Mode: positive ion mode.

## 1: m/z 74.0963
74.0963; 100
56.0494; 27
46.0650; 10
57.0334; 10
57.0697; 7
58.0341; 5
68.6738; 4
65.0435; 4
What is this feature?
Likely formula C4H11N ([M+H]+, ion C4H12N+). Retention 15.1 min. Energy setting: 50.

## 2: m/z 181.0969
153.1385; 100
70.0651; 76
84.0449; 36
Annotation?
Composition C9H13N2O2+; not identified further. (p = 1.00) The spectrum may be mixed. Retention 15.2 min. Energy setting: 50.
Peak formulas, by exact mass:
- 70.0651: C4H8N+
- 84.0449: C4H6NO+ (loss of C5H7NO)
Chance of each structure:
- CC=C1NC(=O)C2CCCN2C1=O as [M+H]+: 7%
- O=C(O)CCC1NC(=O)C2CCCN12 as [M+H-H2O]+ (in silico): 3%
- not listed: 90%

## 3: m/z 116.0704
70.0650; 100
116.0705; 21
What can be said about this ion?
Composition C5H10NO2+; not identified further. May be an in-source fragment. (p = 0.95). Retention 15.2 min. Energy setting: 50.
Peak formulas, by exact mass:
- 70.0650: C4H8N+ (loss of CH2O2)
- 116.0705: precursor

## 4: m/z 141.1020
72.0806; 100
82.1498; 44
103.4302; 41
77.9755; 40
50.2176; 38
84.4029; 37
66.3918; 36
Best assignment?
Composition C7H13N2O+; not identified further. This scan alone may not settle the call. Much of the strong signal is not assigned to this ion. The spectrum may be mixed. Retention 15.2 min. Energy setting: 50.

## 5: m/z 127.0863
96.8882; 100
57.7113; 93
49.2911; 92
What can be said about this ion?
Ion formula probably C6H11N2O+. This ion alone may not settle the call. Much of the strong signal is not assigned to this ion. Retention 15.2 min. Energy setting: 50.

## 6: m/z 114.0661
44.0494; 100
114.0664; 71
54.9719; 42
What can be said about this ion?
Likely formula C4H7N3O ([M+H]+, ion C4H8N3O+). This scan alone may not settle the call. (p = 0.76) The spectrum may be mixed. Retention 15.2 min. Energy setting: 50.
Peak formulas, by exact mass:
- 44.0494: C2H6N+ (loss of C2H2N2O)
- 114.0664: precursor

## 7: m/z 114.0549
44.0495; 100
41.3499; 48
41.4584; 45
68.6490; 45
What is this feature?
Composition C5H8NO2+; not identified further. This ion alone may not settle the call. The spectrum may be mixed. Retention 15.2 min. Energy setting: 50.

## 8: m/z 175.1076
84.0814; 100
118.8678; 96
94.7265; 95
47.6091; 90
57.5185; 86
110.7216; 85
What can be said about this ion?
Composition C7H15N2O3+; not identified further. This scan alone may not settle the call. Much of the strong signal is not assigned to this ion. The spectrum may be mixed. Retention 15.2 min. Energy setting: 50.

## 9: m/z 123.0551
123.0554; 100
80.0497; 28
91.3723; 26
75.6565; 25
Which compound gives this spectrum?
Composition C6H7N2O+; not identified further. May be an in-source fragment. The spectrum may be mixed. Retention 15.3 min. Energy setting: 50.

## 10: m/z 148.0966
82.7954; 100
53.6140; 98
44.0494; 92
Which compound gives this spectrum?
Ion formula probably C6H14NO3+. This ion alone may not settle the call. Much of the strong signal is not assigned to this ion. The spectrum may be mixed. Retention 15.3 min. Energy setting: 50.

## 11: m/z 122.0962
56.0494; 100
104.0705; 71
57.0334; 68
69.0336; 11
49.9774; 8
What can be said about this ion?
Composition C8H12N+; not identified further. The spectrum may be mixed. Retention 15.3 min. Energy setting: 50.

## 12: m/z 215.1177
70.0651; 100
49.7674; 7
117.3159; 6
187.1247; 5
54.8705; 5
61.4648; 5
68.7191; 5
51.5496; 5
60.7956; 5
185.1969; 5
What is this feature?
Ion formula probably C13H15N2O+. (p = 0.90) The spectrum may be mixed. Retention 15.3 min. Energy setting: 50.
Peak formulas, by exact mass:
- 70.0651: C4H8N+

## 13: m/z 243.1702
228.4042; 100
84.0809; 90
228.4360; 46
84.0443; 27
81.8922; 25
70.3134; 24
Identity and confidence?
Ion formula probably C12H23N2O3+. Much of the strong signal is not assigned to this ion. The spectrum may be mixed. Retention 15.3 min. Energy setting: 50.

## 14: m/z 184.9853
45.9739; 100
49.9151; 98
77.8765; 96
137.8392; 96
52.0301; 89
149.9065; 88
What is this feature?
Reads as inorganic or metal-containing ion. (p = 0.65). Retention 15.4 min. Energy setting: 50.

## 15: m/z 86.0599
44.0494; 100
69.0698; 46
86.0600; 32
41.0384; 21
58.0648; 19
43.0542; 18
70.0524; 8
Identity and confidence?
Likely formula C4H7NO ([M+H]+, ion C4H8NO+). (p = 0.88) The spectrum may be mixed. Retention 15.4 min. Energy setting: 50.
Peak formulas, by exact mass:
- 41.0384: C3H5+ (loss of CH3NO)
- 43.0542: C3H7+ (loss of HNCO)
- 44.0494: C2H6N+ (loss of C2H2O)
- 58.0648: C3H8N+ (loss of CO)
- 86.0600: precursor
Chance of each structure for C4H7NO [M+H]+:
- pyrrolidin-3-one, O=C1CCNC1: 10%
- 2-methylazetidin-3-one, CC1NCC1=O: 3%
- not listed: 87%

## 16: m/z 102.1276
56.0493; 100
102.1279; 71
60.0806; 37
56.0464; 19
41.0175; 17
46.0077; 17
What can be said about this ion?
Likely formula C6H15N ([M+H]+, ion C6H16N+). Retention 15.4 min. Energy setting: 50.

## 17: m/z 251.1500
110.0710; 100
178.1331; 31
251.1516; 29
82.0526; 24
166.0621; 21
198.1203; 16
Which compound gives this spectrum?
Ion formula probably C12H19N4O2+. (p = 0.59). Retention 15.4 min. Energy setting: 50.
Peak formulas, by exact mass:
- 110.0710: C5H8N3+
- 166.0621: C7H8N3O2+ (loss of C5H11N)
- 178.1331: C10H16N3+ (loss of C2H3NO2)
- 251.1516: precursor
Chance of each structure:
- Cyclo(histidyl-leucyl), CC(C)CC1NC(=O)C(Cc2cnc[nH]2)NC1=O as [M+H]+: 8%
- Histidinyl-Leucine, CC(C)CC(NC(=O)C(N)Cc1c[nH]cn1)C(=O)O as [M+H-H2O]+: 3%
- not listed: 89%

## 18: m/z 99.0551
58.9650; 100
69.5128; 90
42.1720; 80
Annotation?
Ion formula probably C4H7N2O+. May be an in-source fragment. Much of the strong signal is not assigned to this ion. Retention 15.5 min. Energy setting: 50.

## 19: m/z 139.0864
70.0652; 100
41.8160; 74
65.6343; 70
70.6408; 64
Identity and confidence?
Composition C7H11N2O+; not identified further. This ion alone may not settle the call. Retention 15.5 min. Energy setting: 50.

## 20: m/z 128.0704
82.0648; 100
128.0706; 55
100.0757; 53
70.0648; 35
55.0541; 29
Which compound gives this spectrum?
Likely formula C6H9NO2 ([M+H]+, ion C6H10NO2+). (p = 0.75). Retention 15.5 min. Energy setting: 50.
Peak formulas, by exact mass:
- 55.0541: C4H7+ (loss of C2H3NO2)
- 70.0648: C4H8N+ (loss of C2H2O2)
- 82.0648: C5H8N+ (loss of CH2O2)
- 100.0757: C5H10NO+ (loss of CO)
- 128.0706: precursor

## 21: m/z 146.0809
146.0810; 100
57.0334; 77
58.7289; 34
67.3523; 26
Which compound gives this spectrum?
Composition C6H12NO3+; not identified further. This scan alone may not settle the call. (p = 0.97). Retention 15.5 min. Energy setting: 50.
Peak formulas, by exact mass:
- 57.0334: C3H5O+ (loss of C3H7NO2)
- 146.0810: precursor

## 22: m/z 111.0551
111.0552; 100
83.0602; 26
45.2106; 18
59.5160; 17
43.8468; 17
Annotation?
Composition C5H7N2O+; not identified further. This scan alone may not settle the call. Retention 15.5 min. Energy setting: 50.

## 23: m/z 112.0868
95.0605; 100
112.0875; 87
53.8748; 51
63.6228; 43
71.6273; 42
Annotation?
Composition C5H10N3+; not identified further. This scan alone may not settle the call. The spectrum may be mixed. Retention 15.6 min. Energy setting: 50.

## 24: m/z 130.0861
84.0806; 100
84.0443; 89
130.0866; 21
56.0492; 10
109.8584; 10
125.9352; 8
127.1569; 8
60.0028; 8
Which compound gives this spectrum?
[M+H]+ of C6H11NO2; best candidate, uncertain: Pipecolic acid, O=C(O)C1CCCCN1. (p = 0.69) The spectrum may be mixed. Retention 15.6 min. Energy setting: 50.
Peak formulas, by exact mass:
- 56.0492: C3H6N+ (loss of C3H6O2)
- 84.0443: C4H6NO+ (loss of C2H6O)
- 84.0806: C5H10N+ (loss of CH2O2)
- 130.0866: precursor
Chance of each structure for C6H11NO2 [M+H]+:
- Pipecolic acid, O=C(O)C1CCCCN1: 69%
- not listed: 31%

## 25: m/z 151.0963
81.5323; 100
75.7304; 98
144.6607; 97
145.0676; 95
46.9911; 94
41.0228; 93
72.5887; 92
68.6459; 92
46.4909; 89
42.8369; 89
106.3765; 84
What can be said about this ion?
Ion formula probably C6H15O4+. Much of the strong signal is not assigned to this ion. The spectrum may be mixed. Retention 15.6 min. Energy setting: 50.

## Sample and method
Acquired on: Thermo Orbitrap Exploris 240
Run type: blank
Sample metadata: material: Bacterial cells
Title: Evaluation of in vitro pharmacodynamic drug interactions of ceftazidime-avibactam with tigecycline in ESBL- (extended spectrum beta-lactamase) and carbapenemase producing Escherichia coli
